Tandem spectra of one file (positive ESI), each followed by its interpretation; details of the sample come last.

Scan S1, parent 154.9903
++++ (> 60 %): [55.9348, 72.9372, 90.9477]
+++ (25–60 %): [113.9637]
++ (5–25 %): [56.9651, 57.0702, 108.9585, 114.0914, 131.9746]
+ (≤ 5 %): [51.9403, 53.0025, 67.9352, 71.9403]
Likely inorganic or metal-containing ion. RT = 7.0 min

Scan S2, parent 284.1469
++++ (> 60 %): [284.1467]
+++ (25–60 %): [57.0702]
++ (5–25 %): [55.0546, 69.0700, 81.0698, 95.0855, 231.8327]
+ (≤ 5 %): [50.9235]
Best ion formula, uncertain: C12H23NNaO5+. Another ion of the same compound would help confirm this. RT = 7.0 min.
Peak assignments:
  284.1467: C12H23NNaO5+ (precursor)
  95.0855: C7H11+
  81.0698: C6H9+
  69.0700: C5H9+
  57.0702: C4H9+
  55.0546: C4H7+

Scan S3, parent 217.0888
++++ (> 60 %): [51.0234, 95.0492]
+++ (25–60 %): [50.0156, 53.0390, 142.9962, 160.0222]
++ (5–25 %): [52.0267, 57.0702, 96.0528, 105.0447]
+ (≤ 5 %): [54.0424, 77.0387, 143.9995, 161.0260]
Fragments with one fitting formula: 95.0492 C6H7O+, 57.0702 C4H9+, 53.0390 C4H5+, 51.0234 C4H3+. RT = 7.0 min

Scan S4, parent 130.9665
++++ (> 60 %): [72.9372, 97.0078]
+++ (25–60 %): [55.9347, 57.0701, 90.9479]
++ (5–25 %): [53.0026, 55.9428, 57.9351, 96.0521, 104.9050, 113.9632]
Likely inorganic or metal-containing ion. RT = 7.0 min

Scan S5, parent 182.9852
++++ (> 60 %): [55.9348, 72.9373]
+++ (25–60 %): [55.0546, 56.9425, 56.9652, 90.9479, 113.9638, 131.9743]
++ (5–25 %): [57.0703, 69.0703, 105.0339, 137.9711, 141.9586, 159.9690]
Likely inorganic or metal-containing ion. RT = 7.0 min

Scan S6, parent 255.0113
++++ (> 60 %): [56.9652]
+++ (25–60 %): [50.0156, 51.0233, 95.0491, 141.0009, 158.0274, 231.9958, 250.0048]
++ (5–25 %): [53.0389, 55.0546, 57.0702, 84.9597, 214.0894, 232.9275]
Fragments with one fitting formula: 53.0389 C4H5+, 51.0233 C4H3+. RT = 7.0 min

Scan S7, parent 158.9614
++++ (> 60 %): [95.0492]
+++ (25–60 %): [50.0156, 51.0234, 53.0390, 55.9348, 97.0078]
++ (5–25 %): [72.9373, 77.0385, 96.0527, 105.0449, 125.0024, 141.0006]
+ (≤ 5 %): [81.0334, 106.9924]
Unassigned. RT = 7.0 min

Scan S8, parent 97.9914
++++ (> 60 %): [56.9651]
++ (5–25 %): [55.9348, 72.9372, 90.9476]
Likely inorganic or metal-containing ion. RT = 7.0 min

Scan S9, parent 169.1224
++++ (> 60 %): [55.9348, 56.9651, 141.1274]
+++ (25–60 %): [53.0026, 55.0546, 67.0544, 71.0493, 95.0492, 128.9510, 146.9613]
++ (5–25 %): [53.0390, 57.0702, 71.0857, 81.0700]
Likely formula C10H16O2 ([M+H]+, ion C10H17O2+). RT = 7.0 min.
Peak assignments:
  141.1274: C9H17O+
  95.0492: C6H7O+
  81.0700: C6H9+
  71.0857: C5H11+
  71.0493: C4H7O+
  67.0544: C5H7+
  57.0702: C4H9+
  55.0546: C4H7+
  53.0390: C4H5+
  53.0026: C3HO+

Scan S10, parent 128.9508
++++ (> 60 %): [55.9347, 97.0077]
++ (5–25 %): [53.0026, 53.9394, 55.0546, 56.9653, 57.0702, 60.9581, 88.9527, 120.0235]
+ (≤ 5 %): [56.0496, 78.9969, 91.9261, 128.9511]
Reads as iron adduct ion (FeC2H3NO2+). RT = 7.0 min

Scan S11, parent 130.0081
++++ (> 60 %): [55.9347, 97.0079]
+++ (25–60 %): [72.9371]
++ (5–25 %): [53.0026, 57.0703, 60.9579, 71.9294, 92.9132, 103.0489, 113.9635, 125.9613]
Likely inorganic or metal-containing ion. RT = 7.0 min

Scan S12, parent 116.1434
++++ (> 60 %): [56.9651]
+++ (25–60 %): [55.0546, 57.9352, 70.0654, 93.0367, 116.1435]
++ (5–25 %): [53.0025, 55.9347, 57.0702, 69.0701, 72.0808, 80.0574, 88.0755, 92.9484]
Best ion formula, uncertain: C7H18N+. This scan alone may not settle the call. RT = 7.0 min

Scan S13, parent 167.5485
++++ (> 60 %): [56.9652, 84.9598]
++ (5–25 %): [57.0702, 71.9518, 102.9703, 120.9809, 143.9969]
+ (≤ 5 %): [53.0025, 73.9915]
Likely inorganic or metal-containing ion. RT = 7.1 min

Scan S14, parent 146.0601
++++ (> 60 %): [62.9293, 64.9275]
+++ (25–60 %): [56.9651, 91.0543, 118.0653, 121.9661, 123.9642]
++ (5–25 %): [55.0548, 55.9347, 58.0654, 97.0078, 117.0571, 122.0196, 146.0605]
Ion formula C9H8NO+; adduct and structure open. Much of the strong signal is not assigned to this ion. RT = 7.1 min

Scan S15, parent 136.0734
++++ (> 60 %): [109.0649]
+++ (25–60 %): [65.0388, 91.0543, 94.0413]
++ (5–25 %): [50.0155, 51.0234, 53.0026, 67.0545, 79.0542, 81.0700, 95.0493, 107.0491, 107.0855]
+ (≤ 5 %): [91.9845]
Ion formula C6H11NNaO+; adduct and structure open. Another ion of the same compound would help confirm this. Much of the strong signal is not assigned to this ion. RT = 7.1 min

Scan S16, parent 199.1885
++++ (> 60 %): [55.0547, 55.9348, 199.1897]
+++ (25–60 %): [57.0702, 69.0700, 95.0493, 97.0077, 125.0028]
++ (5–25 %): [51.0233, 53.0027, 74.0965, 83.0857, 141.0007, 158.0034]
Fragments with one fitting formula: 74.0965 C4H12N+. RT = 7.1 min

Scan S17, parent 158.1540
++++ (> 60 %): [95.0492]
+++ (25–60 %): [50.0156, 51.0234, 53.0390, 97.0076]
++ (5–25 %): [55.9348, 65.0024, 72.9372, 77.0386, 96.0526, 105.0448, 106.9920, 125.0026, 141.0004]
Best ion formula, uncertain: C9H20NO+. This spectrum alone may not be enough to confirm it. Much of the strong signal is not assigned to this ion. RT = 7.1 min

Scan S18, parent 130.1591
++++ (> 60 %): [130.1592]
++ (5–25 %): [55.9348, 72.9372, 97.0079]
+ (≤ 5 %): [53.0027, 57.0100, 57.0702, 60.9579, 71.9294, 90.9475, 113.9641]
Best ion formula, uncertain: C8H20N+. RT = 7.1 min

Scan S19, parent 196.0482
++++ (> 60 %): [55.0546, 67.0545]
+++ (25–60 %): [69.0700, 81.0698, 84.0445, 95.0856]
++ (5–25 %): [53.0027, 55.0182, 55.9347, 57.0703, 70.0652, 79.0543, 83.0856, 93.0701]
Fragments with one fitting formula: 84.0445 C4H6NO+, 55.0182 C3H3O+. Possible markers: 84.0445 (glutamate or glutamine fragment). RT = 7.1 min

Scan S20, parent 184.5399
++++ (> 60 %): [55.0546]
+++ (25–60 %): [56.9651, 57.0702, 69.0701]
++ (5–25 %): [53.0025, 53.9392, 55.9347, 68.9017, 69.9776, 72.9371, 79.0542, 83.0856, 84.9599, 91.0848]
Unknown. RT = 7.1 min

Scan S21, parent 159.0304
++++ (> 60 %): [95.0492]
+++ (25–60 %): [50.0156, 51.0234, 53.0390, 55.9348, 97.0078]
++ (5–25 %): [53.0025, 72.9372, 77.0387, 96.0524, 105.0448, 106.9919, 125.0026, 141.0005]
Ion formula C6H8NO2S+; adduct and structure open. Class: Benzene and substituted derivatives. The selected precursor is its M+1 isotope peak. RT = 7.1 min

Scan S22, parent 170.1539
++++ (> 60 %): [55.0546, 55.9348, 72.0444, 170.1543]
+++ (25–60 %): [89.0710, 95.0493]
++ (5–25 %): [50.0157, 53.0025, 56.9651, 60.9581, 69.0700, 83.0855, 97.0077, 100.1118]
Likely formula C10H19NO ([M+H]+, ion C10H20NO+). RT = 7.1 min.
Peak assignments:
  170.1543: C10H20NO+ (precursor)
  100.1118: C6H14N+
  83.0855: C6H11+
  72.0444: C3H6NO+
  69.0700: C5H9+
  55.0546: C4H7+
  53.0025: C3HO+

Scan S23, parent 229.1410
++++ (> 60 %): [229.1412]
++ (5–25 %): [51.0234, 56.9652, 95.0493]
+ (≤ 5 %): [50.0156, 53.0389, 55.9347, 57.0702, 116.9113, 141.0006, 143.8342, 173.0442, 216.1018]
Likely formula C10H22O4 ([M+Na]+, ion C10H22NaO4+). Another ion of the same compound would help confirm this. RT = 7.1 min.
Peak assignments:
  229.1412: C10H22NaO4+ (precursor)
  95.0493: C6H7O+
  57.0702: C4H9+
  53.0389: C4H5+
  51.0234: C4H3+
  50.0156: C4H2+•

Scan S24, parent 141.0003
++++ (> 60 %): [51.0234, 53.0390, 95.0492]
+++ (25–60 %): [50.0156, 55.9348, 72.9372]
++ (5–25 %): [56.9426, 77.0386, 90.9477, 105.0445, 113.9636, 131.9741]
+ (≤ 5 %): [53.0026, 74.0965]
Ion formula C6H5O2S+; adduct and structure open. Much of the strong signal is not assigned to this ion. RT = 7.1 min

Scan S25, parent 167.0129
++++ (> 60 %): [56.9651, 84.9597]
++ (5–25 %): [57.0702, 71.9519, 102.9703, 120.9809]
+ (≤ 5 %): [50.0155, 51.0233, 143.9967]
Likely inorganic or metal-containing ion. RT = 7.1 min

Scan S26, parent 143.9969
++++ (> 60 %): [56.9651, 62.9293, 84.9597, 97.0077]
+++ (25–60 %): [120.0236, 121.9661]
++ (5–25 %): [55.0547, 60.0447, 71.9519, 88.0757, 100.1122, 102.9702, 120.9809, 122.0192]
Likely inorganic or metal-containing ion. This scan alone may not settle the call. RT = 7.1 min

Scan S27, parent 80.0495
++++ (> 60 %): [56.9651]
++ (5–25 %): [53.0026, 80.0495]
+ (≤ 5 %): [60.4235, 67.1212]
Best ion formula, uncertain: C5H6N+. This scan alone may not settle the call. Much of the strong signal is not assigned to this ion. RT = 7.1 min

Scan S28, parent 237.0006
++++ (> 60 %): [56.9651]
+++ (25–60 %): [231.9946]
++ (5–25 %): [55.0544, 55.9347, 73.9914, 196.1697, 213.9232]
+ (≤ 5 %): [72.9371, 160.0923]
Likely inorganic or metal-containing ion. RT = 7.2 min

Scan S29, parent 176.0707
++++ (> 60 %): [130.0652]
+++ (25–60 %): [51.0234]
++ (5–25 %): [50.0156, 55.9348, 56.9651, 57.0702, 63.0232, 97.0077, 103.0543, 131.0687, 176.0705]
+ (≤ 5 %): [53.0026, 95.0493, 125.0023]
[M+H]+ of C10H9NO2; best candidate, uncertain: Indole-3-acetic acid, O=C(O)Cc1c[nH]c2ccccc12. RT = 7.2 min.
Peak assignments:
  176.0705: C10H10NO2+ (precursor)
  130.0652: C9H8N+
  103.0543: C8H7+
  63.0232: C5H3+
  51.0234: C4H3+
  50.0156: C4H2+•
Possible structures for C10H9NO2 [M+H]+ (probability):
  0.62 Indole-3-acetic acid, O=C(O)Cc1c[nH]c2ccccc12
  0.38 none of these

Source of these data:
Source: Homo sapiens
Acquired on: Q Exactive
Material: plasma
Clinical group: first episode psychosis
Data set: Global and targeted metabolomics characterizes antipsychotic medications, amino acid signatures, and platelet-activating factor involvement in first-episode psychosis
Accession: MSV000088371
